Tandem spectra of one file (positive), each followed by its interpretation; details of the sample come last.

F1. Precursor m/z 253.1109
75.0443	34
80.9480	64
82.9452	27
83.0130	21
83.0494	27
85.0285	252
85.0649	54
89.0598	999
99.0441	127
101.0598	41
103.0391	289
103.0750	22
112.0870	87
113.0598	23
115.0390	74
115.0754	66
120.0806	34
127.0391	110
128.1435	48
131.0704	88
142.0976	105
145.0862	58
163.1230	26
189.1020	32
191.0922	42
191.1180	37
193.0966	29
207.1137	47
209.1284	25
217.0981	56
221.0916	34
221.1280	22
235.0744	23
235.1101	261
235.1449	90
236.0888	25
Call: Fragments with one fitting formula: 145.0862 C7H13O3+, 142.0976 C6H12N3O+, 131.0704 C6H11O3+, 115.0754 C6H11O2+, 112.0870 C5H10N3+, 103.0391 C4H7O3+, 89.0598 C4H9O2+, 85.0649 C5H9O+. Often a marker: 89.0598 (polyethylene glycol unit); isomers are possible. No formula scored well. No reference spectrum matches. Observed at 0.7 min.

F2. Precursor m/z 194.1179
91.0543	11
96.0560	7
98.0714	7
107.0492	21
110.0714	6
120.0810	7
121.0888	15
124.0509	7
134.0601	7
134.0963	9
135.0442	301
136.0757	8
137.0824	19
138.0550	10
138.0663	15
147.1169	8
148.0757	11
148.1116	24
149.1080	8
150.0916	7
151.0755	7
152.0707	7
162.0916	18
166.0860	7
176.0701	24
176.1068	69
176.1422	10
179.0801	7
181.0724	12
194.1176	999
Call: Losses from the precursor: H2O to 176.1068, C3H9N to 135.0442. Main product ions: 176.1068 C11H14NO+, 162.0916 C10H12NO+, 148.1116 C10H14N+, 135.0442 C8H7O2+, 107.0492 C7H7O+. Likely formula C11H15NO2 ([M+H]+, ion C11H16NO2+). Confidence 0.83. Observed at 0.7 min.
Possible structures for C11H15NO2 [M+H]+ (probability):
- 2-phenyl-2-(propylamino)acetic acid, CCCNC(C(=O)O)c1ccccc1 (0.13)
- 2-phenyl-2-(trimethylazaniumyl)acetate, C[N+](C)(C)C(C(=O)[O-])c1ccccc1 (0.07)
- other (0.80)

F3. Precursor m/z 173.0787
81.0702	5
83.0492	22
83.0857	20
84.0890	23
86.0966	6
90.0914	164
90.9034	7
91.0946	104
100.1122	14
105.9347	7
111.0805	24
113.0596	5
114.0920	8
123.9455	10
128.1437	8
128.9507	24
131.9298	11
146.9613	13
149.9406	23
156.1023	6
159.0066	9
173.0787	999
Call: No formula scored well. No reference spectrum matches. Observed at 0.7 min.

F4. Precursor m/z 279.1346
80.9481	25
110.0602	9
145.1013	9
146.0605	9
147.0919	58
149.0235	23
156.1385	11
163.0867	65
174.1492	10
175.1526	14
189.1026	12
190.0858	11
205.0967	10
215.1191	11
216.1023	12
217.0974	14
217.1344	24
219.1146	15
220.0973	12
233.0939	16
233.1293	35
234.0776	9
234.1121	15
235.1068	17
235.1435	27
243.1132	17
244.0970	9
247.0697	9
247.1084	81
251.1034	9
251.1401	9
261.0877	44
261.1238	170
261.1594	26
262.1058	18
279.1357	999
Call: Losses from the precursor: H2O to 261.1238, CH4O to 247.1084, CH2O2 to 233.1293, C5H8O4 to 147.0919. Likely formula C14H18N2O4 ([M+H]+, ion C14H19N2O4+). Confidence 0.86. Observed at 0.7 min.

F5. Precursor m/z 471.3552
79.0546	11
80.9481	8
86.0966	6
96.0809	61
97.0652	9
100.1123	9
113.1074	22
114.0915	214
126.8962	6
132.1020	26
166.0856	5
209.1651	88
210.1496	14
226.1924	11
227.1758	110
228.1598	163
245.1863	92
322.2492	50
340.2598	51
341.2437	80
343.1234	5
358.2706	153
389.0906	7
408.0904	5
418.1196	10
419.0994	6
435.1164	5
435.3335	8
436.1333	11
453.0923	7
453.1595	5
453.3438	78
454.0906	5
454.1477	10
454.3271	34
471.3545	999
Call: Losses from the precursor: H2O to 453.3438. Tentatively NCCCCCC(=O)NCCCCCC(=O)NCCCCCC(=O)NCCCCCC(=O)O or a related isomer (C24H46N4O5, [M+H]+). Confidence 0.53. Observed at 0.7 min.
Possible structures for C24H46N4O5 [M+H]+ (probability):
- NCCCCCC(=O)NCCCCCC(=O)NCCCCCC(=O)NCCCCCC(=O)O (0.45)
- other (0.55)

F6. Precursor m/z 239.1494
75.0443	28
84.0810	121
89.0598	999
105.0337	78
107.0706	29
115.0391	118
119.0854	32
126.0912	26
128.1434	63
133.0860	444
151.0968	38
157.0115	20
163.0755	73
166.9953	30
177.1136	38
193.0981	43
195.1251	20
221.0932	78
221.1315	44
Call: Fragments with one fitting formula: 133.0860 C6H13O3+, 128.1434 C8H18N+, 89.0598 C4H9O2+, 84.0810 C5H10N+. Often a marker: 133.0860 (polyethylene glycol unit), 89.0598 (polyethylene glycol unit); isomers are possible. No formula scored well. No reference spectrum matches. Observed at 0.7 min.

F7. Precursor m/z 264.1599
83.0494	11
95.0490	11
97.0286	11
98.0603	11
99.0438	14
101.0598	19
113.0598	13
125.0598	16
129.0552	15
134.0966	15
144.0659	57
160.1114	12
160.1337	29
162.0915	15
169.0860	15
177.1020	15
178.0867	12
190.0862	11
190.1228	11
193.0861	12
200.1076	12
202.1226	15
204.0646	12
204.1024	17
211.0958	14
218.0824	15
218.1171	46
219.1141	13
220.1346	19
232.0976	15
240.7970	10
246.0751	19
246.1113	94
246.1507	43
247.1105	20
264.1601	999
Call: Losses from the precursor: C2H6O to 218.1171. Main product ions: 218.1171 C13H16NO2+, 204.1024 C12H14NO2+, 160.1337 C8H18NO2+, 144.0659 C6H10NO3+, 125.0598 C7H9O2+, 101.0598 C5H9O2+. Ion formula C15H22NO3+; adduct and structure open. Confidence 0.94. Observed at 0.7 min.

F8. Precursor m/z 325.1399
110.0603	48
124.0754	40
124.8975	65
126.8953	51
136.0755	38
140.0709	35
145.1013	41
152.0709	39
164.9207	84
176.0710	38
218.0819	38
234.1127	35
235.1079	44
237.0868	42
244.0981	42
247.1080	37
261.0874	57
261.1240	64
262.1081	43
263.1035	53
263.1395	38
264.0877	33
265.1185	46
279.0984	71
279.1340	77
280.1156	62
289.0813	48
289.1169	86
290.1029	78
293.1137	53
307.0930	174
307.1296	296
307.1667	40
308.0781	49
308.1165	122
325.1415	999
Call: Losses from the precursor: H2O to 307.1296, H2O + NH3 to 290.1029, CH2O2 to 279.1340, C2H6O to 279.0984. Likely formula C15H20N2O6 ([M+H]+, ion C15H21N2O6+). Confidence 0.74. Observed at 0.7 min.

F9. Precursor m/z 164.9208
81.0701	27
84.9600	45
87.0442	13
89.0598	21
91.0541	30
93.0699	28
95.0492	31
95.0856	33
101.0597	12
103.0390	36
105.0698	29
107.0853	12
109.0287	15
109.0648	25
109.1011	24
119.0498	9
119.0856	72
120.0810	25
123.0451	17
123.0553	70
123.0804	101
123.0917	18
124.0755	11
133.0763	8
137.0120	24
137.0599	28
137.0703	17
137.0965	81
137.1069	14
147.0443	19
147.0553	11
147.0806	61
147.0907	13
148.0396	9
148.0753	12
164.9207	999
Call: No formula scored well. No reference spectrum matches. Observed at 0.7 min.

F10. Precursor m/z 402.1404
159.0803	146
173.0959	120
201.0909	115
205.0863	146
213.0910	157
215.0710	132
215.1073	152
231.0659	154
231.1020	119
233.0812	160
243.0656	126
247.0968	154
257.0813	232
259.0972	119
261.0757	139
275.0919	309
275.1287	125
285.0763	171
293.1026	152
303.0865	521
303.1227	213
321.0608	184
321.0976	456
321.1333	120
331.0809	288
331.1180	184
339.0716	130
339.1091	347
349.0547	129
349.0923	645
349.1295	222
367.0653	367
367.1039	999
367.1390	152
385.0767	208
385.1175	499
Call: Losses from the precursor: H2O + NH3 to 367.1039. Likely formula C17H20O10 ([M+NH4]+, ion C17H24NO10+). Confidence 0.96. Observed at 0.8 min.

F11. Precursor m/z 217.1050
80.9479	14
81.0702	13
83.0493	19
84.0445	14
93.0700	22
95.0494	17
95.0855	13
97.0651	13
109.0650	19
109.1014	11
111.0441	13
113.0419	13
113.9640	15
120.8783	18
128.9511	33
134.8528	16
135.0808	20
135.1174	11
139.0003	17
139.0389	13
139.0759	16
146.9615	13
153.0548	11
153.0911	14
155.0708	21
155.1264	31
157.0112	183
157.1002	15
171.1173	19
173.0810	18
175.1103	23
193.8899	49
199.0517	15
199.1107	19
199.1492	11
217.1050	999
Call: Fragments with one fitting formula: 173.0810 C8H13O4+, 171.1173 C13H15+, 93.0700 C7H9+, 84.0445 C4H6NO+, 81.0702 C6H9+. No formula scored well. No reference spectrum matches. Observed at 0.8 min.

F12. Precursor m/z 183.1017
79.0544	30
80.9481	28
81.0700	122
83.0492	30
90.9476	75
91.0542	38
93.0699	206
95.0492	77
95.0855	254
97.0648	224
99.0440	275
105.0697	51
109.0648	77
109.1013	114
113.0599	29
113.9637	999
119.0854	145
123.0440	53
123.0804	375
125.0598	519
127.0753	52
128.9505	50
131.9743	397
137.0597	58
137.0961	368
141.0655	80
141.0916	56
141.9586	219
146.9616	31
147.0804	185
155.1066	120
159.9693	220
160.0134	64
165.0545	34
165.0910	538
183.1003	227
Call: Losses from the precursor: H2O to 165.0910, 2 H2O to 147.0804, CH2O2 to 137.0961, CH2O2 + H2O to 119.0854. Likely formula C10H14O3 ([M+H]+, ion C10H15O3+). Confidence 0.78. Observed at 0.8 min.

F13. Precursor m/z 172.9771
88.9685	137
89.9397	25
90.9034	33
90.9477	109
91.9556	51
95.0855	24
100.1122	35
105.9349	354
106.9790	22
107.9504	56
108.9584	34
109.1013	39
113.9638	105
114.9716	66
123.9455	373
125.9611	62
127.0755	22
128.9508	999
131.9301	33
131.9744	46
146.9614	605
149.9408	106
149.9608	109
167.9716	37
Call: Reads as inorganic or metal-containing ion. Confidence 0.80. Observed at 0.8 min.

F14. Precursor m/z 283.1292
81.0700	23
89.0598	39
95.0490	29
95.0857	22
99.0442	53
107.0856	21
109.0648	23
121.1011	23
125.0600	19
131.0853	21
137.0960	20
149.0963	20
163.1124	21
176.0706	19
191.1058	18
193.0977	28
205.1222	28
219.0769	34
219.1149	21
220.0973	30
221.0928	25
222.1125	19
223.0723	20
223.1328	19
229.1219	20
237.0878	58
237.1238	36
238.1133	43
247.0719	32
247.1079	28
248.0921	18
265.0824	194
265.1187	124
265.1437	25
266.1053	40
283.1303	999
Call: Losses from the precursor: H2O to 265.1187, 2 H2O to 247.1079, CH2O2 to 237.1238, C2H6O to 237.0878. Ion formula C13H19N2O5+; adduct and structure open. Confidence 0.91. Observed at 0.9 min.

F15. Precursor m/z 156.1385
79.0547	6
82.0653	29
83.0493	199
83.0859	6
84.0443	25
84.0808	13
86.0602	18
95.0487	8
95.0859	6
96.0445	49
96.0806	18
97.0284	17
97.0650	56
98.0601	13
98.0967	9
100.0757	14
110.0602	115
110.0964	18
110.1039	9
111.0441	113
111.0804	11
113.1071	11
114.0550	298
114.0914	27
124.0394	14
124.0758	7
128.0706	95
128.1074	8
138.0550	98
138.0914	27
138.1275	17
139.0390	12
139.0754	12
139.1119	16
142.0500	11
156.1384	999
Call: Losses from the precursor: C3H9N to 97.0650. Peaks explained: 97.0650 C6H9O+, 83.0493 C5H7O+. Ion formula C9H18NO+; adduct and structure open. Observed at 1.0 min.

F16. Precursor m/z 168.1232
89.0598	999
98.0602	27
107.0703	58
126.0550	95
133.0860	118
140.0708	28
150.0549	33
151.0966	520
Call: Losses from the precursor: NH3 to 151.0966, H2O + NH3 to 133.0860. [M+NH4]+ of C6H14O4, probably Triethylene glycol, OCCOCCOCCO. Class: Organooxygen compounds. Confidence 0.81. Observed at 1.0 min.
Possible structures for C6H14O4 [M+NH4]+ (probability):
- Triethylene glycol, OCCOCCOCCO (0.81)
- other (0.19)

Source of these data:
Source given for the study: environmental samples
MS platform: Q Exactive
Study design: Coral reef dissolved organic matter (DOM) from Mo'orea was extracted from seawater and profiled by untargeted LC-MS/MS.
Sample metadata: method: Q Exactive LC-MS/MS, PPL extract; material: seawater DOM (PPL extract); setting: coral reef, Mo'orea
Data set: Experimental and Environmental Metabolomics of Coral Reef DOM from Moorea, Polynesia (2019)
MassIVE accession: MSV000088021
